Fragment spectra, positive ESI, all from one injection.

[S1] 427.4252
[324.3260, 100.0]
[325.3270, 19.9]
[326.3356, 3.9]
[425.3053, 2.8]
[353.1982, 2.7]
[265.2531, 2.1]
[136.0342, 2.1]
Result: Tentative composition C26H55N2O2+. It comes off at 380 s.

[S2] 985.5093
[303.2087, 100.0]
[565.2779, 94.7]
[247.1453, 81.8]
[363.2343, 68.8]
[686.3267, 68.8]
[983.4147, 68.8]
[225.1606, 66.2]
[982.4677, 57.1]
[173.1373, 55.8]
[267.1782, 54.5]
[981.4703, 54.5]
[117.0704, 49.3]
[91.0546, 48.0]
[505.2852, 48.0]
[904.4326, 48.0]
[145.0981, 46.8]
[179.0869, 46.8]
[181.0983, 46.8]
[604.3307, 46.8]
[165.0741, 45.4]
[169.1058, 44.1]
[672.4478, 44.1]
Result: Tentative composition C51H78NaO17+. Another ion of the same compound would help confirm this. It comes off at 351 s.

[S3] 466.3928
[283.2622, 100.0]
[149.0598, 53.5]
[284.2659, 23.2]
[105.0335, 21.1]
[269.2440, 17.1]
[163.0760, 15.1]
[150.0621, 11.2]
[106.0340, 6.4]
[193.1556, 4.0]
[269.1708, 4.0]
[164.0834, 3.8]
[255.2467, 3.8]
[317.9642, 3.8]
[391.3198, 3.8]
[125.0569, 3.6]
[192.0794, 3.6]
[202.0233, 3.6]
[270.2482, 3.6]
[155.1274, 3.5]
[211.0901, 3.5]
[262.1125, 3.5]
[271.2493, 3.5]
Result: Tentative composition C28H52NO4+. A better scan would help confirm this. It comes off at 529 s.

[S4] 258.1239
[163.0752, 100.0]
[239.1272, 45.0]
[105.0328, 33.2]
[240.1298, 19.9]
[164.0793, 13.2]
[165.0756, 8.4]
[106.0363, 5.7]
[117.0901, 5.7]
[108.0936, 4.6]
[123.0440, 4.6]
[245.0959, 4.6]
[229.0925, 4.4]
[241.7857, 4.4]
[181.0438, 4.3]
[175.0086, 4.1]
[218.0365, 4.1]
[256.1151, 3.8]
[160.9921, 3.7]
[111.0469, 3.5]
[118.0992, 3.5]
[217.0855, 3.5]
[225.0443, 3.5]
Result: Tentative composition C14H16N3O2+. It comes off at 241 s.

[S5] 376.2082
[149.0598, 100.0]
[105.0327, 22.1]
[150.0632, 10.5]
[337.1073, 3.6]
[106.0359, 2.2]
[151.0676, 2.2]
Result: Tentative composition C21H30NO5+. It comes off at 326 s.

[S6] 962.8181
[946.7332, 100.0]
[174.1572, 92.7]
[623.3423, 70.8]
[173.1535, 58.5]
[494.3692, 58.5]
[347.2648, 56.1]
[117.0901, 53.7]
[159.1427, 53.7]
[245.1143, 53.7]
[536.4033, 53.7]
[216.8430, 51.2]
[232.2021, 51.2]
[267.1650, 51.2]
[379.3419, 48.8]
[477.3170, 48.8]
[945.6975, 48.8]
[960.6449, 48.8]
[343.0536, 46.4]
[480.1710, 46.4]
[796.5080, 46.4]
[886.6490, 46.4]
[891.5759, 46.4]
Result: Tentative composition C62H108NO6+. It comes off at 487 s.

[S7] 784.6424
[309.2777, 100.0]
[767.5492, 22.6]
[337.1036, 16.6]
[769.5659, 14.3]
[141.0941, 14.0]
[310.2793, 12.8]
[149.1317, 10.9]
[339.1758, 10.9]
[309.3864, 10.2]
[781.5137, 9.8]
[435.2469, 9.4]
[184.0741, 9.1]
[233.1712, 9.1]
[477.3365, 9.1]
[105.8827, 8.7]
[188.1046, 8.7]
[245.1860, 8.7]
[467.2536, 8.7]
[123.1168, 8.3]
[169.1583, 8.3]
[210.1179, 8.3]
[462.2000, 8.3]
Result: Tentative composition C49H86NO6+. It comes off at 460 s.

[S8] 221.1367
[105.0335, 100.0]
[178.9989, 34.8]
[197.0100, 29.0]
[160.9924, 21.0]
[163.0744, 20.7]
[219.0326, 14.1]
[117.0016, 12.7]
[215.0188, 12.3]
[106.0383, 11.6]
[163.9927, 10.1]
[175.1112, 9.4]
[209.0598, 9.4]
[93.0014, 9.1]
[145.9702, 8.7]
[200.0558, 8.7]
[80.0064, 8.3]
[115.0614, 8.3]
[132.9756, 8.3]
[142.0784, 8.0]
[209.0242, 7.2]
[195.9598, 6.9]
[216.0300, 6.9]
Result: Tentative composition C10H21O5+. May be an in-source fragment. Some main peaks are unassigned, so the spectrum may be mixed. It comes off at 366 s.

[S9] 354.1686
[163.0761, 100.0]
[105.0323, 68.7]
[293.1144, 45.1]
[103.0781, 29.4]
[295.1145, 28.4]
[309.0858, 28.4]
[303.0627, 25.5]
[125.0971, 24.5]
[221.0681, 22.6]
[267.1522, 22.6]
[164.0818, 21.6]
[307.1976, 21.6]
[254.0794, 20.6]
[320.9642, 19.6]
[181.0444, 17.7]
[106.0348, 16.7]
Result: Tentative composition C21H24NO4+. A better scan would help confirm this. It comes off at 368 s.

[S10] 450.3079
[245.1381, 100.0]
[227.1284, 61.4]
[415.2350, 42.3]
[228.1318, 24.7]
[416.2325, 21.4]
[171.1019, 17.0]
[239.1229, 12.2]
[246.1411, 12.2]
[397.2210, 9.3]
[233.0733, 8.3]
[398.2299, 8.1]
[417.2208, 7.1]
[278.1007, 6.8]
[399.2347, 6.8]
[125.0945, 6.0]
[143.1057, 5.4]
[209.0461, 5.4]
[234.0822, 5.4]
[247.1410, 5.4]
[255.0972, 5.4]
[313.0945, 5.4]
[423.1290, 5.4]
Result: Peaks explained: 245.1381 C12H21O5+, 227.1284 C12H19O4+, 171.1019 C9H15O3+, 143.1057 C8H15O2+, 125.0945 C8H13O+. Tentative composition C22H44NO8+. It comes off at 255 s.

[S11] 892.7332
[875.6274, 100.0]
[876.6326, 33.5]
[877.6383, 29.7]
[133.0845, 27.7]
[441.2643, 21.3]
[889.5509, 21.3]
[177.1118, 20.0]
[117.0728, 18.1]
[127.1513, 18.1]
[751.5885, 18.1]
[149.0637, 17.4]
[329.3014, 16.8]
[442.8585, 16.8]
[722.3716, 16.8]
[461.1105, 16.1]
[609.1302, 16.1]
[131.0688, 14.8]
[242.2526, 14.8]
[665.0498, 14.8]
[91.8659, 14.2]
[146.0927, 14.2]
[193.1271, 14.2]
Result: Tentative composition C57H98NO6+. A better scan would help confirm this. It comes off at 430 s.

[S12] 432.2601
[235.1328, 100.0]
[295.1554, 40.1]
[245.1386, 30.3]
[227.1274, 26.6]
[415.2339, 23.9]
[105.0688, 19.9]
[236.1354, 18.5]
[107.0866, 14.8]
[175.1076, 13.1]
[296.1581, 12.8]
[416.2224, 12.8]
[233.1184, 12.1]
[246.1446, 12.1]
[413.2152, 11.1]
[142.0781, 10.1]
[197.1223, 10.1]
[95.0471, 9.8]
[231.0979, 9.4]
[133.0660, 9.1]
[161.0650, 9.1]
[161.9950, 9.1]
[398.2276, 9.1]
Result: Tentative composition C21H38NO8+. Another ion of the same compound would help confirm this. It comes off at 253 s.

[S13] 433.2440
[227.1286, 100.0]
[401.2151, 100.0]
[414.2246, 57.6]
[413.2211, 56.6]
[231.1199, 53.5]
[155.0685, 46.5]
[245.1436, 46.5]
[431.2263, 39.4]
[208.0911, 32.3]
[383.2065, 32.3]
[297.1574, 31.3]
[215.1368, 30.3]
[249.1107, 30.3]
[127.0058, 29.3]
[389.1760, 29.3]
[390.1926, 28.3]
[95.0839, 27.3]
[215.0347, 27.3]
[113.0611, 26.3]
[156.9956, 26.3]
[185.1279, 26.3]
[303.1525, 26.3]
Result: Tentative composition C21H37O9+. A better scan would help confirm this. It comes off at 243 s.

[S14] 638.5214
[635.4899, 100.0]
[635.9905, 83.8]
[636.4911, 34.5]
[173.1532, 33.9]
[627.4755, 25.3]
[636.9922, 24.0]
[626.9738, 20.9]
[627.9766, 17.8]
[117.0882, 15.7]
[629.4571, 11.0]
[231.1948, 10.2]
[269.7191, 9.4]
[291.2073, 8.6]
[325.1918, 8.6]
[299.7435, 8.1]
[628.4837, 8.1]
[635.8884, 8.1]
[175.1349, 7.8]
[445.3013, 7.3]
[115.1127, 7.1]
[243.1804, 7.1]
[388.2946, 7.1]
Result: Tentative composition C34H72NO9+. A better scan would help confirm this. It comes off at 546 s.

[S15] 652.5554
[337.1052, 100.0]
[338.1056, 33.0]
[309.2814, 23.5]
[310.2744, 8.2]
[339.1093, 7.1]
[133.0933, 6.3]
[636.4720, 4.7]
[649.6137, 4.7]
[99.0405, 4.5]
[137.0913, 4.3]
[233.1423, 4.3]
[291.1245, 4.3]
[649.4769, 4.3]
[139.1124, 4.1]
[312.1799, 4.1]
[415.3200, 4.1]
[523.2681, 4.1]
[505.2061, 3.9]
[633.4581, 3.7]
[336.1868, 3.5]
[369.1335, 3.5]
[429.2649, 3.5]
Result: Tentative composition C39H74NO6+. A better scan would help confirm this. It comes off at 463 s.

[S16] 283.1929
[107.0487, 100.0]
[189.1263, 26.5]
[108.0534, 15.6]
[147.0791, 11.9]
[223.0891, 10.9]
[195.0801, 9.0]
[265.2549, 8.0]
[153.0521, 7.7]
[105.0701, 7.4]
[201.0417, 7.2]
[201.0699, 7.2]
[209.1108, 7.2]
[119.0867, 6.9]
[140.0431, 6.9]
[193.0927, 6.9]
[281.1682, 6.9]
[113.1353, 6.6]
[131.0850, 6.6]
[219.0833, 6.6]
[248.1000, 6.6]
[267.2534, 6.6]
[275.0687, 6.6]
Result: Tentative composition C16H27O4+. A better scan would help confirm this. It comes off at 214 s.

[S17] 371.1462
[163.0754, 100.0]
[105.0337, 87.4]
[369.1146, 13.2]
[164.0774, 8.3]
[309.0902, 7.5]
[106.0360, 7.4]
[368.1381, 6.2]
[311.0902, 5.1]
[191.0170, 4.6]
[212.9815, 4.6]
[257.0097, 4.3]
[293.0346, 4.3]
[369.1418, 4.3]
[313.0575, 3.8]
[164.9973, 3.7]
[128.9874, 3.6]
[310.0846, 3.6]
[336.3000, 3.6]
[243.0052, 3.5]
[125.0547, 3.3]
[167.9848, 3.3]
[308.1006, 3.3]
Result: Tentative composition C21H23O6+. A better scan would help confirm this. It comes off at 364 s.

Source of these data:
Species: Homo sapiens
Acquired on: maXis
Preparation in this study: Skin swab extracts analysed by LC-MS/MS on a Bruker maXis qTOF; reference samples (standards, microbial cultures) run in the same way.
This injection: material: skin swab
Dataset: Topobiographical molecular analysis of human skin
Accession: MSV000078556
